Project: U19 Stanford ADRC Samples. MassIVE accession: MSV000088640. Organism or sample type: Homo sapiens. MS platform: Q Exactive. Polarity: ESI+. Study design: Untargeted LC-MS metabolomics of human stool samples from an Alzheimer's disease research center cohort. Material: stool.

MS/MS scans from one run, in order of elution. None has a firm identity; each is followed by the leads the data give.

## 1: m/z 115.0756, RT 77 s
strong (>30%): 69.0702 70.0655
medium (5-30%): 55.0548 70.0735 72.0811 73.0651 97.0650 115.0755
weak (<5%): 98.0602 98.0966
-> Mass differences fit C2H2O to 73.0651, CH2O2 to 69.0702. Fragments with one fitting formula: 97.0650 C6H9O+, 73.0651 C4H9O+, 70.0655 C4H8N+, 69.0702 C5H9+, 55.0548 C4H7+.

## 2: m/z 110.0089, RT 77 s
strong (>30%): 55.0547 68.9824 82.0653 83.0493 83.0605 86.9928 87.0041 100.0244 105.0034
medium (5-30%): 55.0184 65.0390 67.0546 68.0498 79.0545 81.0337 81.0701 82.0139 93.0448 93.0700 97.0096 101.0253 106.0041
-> Reads as magnesium adduct ion (MgC3H4NO2+).

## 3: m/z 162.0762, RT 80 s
strong (>30%): 84.9599 85.0286 [C4H5O2+ (loss of C2H7NO2)] 105.0336 144.0658 [C6H10NO3+ (loss of H2O)] 162.0761 [C6H12NO4+ (precursor)]
medium (5-30%): 57.0340 [C3H5O+] 60.0449 [C2H6NO+] 69.0338 [C4H5O+ (loss of C2H7NO3)] 74.0603 [C3H8NO+ (loss of C3H4O3)] 81.0337 [C5H5O+ (loss of CH7NO3)] 88.0396 [C3H6NO2+ (loss of C3H6O2)] 97.0285 [C5H5O2+ (loss of CH7NO2)] 98.0601 [C5H8NO+ (loss of CH2O2 + H2O)] 114.9565 116.0707 [C5H10NO2+ (loss of CH2O2)] 116.9723 117.0549 [C5H9O3+ (loss of CH3NO)] 117.9800 127.0757 134.0816 [C5H12NO3+ (loss of CO)] 139.9826 143.9971
-> Composition C6H12NO4+; not identified further.

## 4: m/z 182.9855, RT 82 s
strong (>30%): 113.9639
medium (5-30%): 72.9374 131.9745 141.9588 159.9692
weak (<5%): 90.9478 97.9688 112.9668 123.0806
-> Likely inorganic or metal-containing ion.

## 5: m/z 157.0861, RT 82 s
strong (>30%): 97.0649 [C6H9O+ (loss of C2H4O2)] 106.9921 125.0028
medium (5-30%): 55.9349 57.0340 [C3H5O+] 69.0702 [C5H9+ (loss of C3H4O3)] 78.9973 79.0544 [C6H7+ (loss of C2H6O3)] 81.0700 [C6H9+ (loss of C2H4O3)] 93.0700 [C7H9+ (loss of CH2O2 + H2O)] 95.0856 [C7H11+ (loss of CH2O3)] 97.0077 98.0683 111.0807 [C7H11O+ (loss of CH2O2)] 111.9685 112.0759 128.9510 135.9459 139.0757 [C8H11O2+ (loss of H2O)] 141.0911 146.9617
weak (<5%): 153.9562
-> C8H13O3+; most likely C8H12O3 as [M+H]+. No structure assigned.

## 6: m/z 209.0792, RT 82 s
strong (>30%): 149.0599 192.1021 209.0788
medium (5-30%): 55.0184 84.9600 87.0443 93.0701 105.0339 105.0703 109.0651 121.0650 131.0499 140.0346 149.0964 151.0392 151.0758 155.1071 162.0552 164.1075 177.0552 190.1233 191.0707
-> Ion formula probably C9H14NaO4+. Another ion of the same compound would help confirm this.

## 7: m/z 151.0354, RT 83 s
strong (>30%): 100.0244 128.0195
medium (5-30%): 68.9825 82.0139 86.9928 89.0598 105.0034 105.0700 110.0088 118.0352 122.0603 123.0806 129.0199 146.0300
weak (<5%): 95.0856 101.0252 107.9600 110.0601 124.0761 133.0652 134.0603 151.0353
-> Reads as magnesium adduct ion (MgC5H7N2O2+).

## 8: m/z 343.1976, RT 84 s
strong (>30%): 86.0966 [C5H12N+] 116.0708 [C5H10NO2+] 200.1397 [C9H18N3O2+]
medium (5-30%): 70.0655 [C4H8N+] 84.0809 [C5H10N+] 89.0599 [C4H9O2+] 97.0286 [C5H5O2+] 105.0337 [C7H5O+] 141.1029 [C7H13N2O+] 155.1181 [C8H15N2O+] 163.0756 [C10H11O2+] 164.0788 165.0495 181.0500 [C9H9O4+] 183.1133 [C9H15N2O2+] 184.0739 201.1434 213.2398 228.1348 [C10H18N3O3+]
weak (<5%): 64.9565 103.9954 160.7953
-> Tentatively Asn-Leu-Pro, CC(C)CC(NC(=O)C(N)CC(N)=O)C(=O)N1CCCC1C(=O)O or a related isomer (C15H26N4O5, [M+H]+). Class: Carboxylic acids and derivatives.
Candidates for C15H26N4O5 [M+H]+, with the chance of each: Asn-Ile-Pro, CCC(C)C(NC(=O)C(N)CC(N)=O)C(=O)N1CCCC1C(=O)O 0.27 | Asn-Leu-Pro, CC(C)CC(NC(=O)C(N)CC(N)=O)C(=O)N1CCCC1C(=O)O 0.09 | something else 0.64

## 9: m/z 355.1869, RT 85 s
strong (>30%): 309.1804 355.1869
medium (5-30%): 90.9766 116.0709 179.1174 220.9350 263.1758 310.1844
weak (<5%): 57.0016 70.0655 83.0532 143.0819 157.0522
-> Fragments with one fitting formula: 143.0819 C6H11N2O2+, 116.0709 C5H10NO2+, 70.0655 C4H8N+.

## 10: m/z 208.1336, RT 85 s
strong (>30%): 155.1068 [C9H15O2+ (loss of C3H3N)] 190.1230 [C12H16NO+ (loss of H2O)] 208.1335 [C12H18NO2+ (precursor)]
medium (5-30%): 84.9598 95.0604 109.0650 [C7H9O+ (loss of C5H9NO)] 111.0806 [C7H11O+ (loss of C5H7NO)] 149.0598 [C9H9O2+ (loss of C3H9N)] 149.0962 [C10H13O+ (loss of C2H5NO)] 151.0755 [C9H11O2+ (loss of C3H7N)] 156.1098 162.0552 162.1279 [C11H16N+ (loss of CH2O2)] 191.1264
weak (<5%): 71.0494 87.0441 [C4H7O2+] 93.0702 [C7H9+] 109.1013 [C8H13+ (loss of C4H5NO2)] 119.0854 120.0808 [C8H10N+ (loss of C4H8O2)] 123.0805 [C8H11O+ (loss of C4H7NO)] 191.1188
-> Ion formula probably C12H18NO2+.

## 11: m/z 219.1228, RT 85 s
strong (>30%): 87.0442 [C4H7O2+]
medium (5-30%): 85.0649 [C5H9O+] 90.9767 95.0493 [C6H7O+] 97.0649 [C6H9O+] 99.0442 [C5H7O2+] 123.0806 [C8H11O+ (loss of C2H8O4)] 125.0600 [C7H9O2+ (loss of C3H10O3)] 143.0707 [C7H11O3+ (loss of C3H8O2)] 154.1229 155.1069 [C9H15O2+ (loss of CH2O2 + H2O)] 165.0915 [C10H13O2+ (loss of 3 H2O)] 167.1072 172.1334 183.1021 [C10H15O3+ (loss of 2 H2O)] 185.0816 [C9H13O4+ (loss of CH6O)] 185.1175
weak (<5%): 59.0495 [C3H7O+] 72.0811 74.0603 131.0707 152.0709
-> C10H19O5+; most likely C10H18O5 as [M+H]+. No structure assigned.

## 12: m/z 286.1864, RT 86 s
strong (>30%): 87.0442 [C4H7O2+]
medium (5-30%): 131.0706 [C6H11O3+] 219.1228 [C10H19O5+ (loss of CH9NO2)]
weak (<5%): 88.0475 220.1265 237.1333 [C10H21O6+ (loss of CH7NO)]
-> C11H28NO7+; most likely C11H24O7 as [M+NH4]+. No structure assigned.
Candidates for C11H24O7 [M+NH4]+, with the chance of each: COC(O)COCCOCCOCCOCCO 0.15 | something else 0.85

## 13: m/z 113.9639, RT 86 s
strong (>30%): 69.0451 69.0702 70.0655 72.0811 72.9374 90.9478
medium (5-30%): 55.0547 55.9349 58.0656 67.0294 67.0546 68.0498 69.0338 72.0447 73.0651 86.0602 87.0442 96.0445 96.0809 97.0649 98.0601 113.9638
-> Reads as iron adduct ion (FeC2H4NO+).

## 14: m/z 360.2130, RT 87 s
strong (>30%): 86.0966 [C5H12N+] 199.1810 [C11H23N2O+]
medium (5-30%): 163.0753 [C10H11O2+] 227.1755 [C12H23N2O2+] 247.1293 [C10H19N2O5+]
weak (<5%): 87.0999 105.0336 200.1285 [C10H18NO3+] 200.1844
-> C16H30N3O6+; most likely C16H29N3O6 as [M+H]+. No structure assigned.
Candidates for C16H29N3O6 [M+H]+, with the chance of each: Ile-Ile-Asp, CCC(C)C(N)C(=O)NC(C(=O)NC(CC(=O)O)C(=O)O)C(C)CC 0.11 | Ile-Leu-Asp, CCC(C)C(N)C(=O)NC(CC(C)C)C(=O)NC(CC(=O)O)C(=O)O 0.09 | Leu-Ile-Asp, CCC(C)C(NC(=O)C(N)CC(C)C)C(=O)NC(CC(=O)O)C(=O)O 0.08 | Leu-Leu-Asp, CC(C)CC(N)C(=O)NC(CC(C)C)C(=O)NC(CC(=O)O)C(=O)O 0.06 | something else 0.66

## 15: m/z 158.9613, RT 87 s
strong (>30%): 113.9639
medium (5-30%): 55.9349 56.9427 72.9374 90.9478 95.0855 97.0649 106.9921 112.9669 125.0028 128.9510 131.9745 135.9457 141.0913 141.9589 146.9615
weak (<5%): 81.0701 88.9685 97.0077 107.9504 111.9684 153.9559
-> Likely inorganic or metal-containing ion.
